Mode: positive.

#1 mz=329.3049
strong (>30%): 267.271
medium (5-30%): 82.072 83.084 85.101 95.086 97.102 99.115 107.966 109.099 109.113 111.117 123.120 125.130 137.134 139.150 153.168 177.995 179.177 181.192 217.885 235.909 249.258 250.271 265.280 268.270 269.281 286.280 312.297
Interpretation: Peaks explained: 111.117 C8H15+, 99.115 C7H15+, 95.086 C7H11+. Composition C20H41O3+; not identified further. RT = 8.5 min

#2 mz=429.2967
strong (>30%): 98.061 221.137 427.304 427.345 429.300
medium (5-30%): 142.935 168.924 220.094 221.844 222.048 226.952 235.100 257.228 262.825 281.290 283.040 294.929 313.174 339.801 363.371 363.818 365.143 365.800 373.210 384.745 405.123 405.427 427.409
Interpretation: Small ions: 98.061 C5H8NO+. RT = 9.0 min

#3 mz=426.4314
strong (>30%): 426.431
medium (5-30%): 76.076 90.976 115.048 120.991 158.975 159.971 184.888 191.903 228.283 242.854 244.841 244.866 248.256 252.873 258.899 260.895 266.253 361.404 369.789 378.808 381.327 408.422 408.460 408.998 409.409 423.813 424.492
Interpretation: Tentative composition C27H56NO2+. RT = 9.8 min

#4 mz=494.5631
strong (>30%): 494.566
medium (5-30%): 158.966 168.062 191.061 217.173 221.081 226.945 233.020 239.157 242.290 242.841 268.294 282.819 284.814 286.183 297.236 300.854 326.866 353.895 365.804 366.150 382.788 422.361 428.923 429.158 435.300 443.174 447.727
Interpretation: Tentative composition C34H72N+. This scan alone may not settle the call. RT = 9.2 min

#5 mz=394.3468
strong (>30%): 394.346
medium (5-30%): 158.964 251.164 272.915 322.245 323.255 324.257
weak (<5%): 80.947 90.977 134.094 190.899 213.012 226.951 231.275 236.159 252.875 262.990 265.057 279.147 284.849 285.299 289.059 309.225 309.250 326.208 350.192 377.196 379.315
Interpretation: Tentative composition C28H44N+. This spectrum alone may not be enough to confirm it. RT = 9.4 min

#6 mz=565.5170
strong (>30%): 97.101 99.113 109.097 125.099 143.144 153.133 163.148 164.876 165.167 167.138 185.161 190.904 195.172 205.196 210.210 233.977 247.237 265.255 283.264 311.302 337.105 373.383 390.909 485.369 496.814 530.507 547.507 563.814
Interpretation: Tentative composition C36H69O4+. This scan alone may not settle the call. Much of the strong signal is not assigned to this ion. RT = 9.6 min

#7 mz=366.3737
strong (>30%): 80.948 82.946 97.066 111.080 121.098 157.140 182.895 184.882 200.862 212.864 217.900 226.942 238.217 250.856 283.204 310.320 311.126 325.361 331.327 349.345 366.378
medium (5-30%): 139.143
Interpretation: Losses from the precursor: NH3 to 349.345. Small ions: 97.066 C6H9O+. RT = 9.3 min

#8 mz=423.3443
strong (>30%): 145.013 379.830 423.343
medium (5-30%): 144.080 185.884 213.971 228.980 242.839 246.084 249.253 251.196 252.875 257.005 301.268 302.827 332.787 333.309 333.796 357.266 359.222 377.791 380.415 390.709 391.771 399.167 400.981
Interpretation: Tentative composition C24H48NaO4+. This ion alone may not settle the call. Much of the strong signal is not assigned to this ion. RT = 9.1 min

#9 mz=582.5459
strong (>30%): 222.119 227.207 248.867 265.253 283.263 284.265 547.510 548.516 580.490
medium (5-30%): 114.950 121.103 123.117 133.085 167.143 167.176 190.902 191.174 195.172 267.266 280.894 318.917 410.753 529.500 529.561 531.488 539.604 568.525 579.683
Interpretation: Tentative composition C36H72NO4+. Much of the strong signal is not assigned to this ion. RT = 9.6 min

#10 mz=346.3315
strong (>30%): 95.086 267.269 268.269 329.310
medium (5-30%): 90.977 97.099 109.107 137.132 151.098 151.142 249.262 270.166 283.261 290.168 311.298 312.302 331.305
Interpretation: Tentative composition C20H44NO3+. Confidence 0.89. RT = 8.6 min.
Possible structures for C20H40O3 [M+NH4]+ (probability): 0.40 Glycol stearate, CCCCCCCCCCCCCCCCCC(=O)OCCO | 0.05 2-hydroxybutyl hexadecanoate, CCCCCCCCCCCCCCCC(=O)OCC(O)CC | 0.04 3-hydroxyeicosanoate, CCCCCCCCCCCCCCCCCC(O)CC(=O)O | 0.51 other

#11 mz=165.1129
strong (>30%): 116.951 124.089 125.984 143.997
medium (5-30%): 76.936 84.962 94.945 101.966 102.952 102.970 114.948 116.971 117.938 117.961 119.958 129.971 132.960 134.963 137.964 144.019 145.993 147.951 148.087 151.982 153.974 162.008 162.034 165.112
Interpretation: Tentative composition C8H13N4+. This scan alone may not settle the call. Much of the strong signal is not assigned to this ion. RT = 10.0 min

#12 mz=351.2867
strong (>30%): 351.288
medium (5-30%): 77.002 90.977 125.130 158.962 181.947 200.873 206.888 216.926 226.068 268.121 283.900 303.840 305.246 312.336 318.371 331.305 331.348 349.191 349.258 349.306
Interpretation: Composition C20H40NaO3+; not identified further. This ion alone may not settle the call. Much of the strong signal is not assigned to this ion. RT = 8.6 min

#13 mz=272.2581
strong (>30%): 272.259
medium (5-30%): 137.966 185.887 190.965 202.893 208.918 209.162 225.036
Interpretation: Tentative composition C16H34NO2+. RT = 9.7 min

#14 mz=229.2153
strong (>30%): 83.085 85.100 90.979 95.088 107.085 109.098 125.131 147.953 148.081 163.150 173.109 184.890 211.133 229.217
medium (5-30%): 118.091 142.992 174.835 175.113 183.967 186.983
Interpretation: Tentative composition C14H29O2+. This scan alone may not settle the call. Much of the strong signal is not assigned to this ion. RT = 8.8 min

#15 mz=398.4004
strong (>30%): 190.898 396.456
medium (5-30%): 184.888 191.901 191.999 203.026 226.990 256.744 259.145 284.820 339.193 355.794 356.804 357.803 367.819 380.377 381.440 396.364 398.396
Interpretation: Tentative composition C25H52NO2+. This scan alone may not settle the call. Much of the strong signal is not assigned to this ion. RT = 9.1 min

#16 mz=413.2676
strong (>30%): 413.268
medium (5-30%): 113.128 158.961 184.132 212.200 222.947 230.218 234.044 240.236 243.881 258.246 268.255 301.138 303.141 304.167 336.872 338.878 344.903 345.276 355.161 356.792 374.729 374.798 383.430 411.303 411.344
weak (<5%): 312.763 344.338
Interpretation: Composition C24H38NaO4+; not identified further. This scan alone may not settle the call. RT = 8.7 min

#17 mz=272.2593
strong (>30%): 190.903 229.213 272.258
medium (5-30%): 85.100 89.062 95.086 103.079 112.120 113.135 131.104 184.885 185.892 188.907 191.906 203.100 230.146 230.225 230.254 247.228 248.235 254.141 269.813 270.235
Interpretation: Assigned ions: 95.086 C7H11+, 85.100 C6H13+. Tentative composition C16H34NO2+. Much of the strong signal is not assigned to this ion. RT = 8.8 min

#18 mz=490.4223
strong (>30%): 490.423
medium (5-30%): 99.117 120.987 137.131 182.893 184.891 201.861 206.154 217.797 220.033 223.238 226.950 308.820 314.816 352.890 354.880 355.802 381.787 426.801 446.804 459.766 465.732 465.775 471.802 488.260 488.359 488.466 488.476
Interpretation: Tentative composition C29H57NNaO3+. This ion alone may not settle the call. Much of the strong signal is not assigned to this ion. RT = 9.9 min

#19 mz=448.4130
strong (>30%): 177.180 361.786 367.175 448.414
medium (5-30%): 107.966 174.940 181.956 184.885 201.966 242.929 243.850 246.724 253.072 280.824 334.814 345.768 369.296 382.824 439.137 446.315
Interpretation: Tentative composition C27H55NNaO2+. This ion alone may not settle the call. Much of the strong signal is not assigned to this ion. RT = 9.8 min

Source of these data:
Species named by the depositors: Homo sapiens
Acquired on: maXis
Preparation in this study: Products extracted in 50:50 ethanol/water, dried, resuspended with internal standards (fluconazole, amitriptyline); UPLC C18 column, maXis Q-TOF, positive ESI, data-dependent MS/MS, m/z 80-2000.
Method: UPLC-Q-TOF maXis positive mode
Material: personal beauty product
Title: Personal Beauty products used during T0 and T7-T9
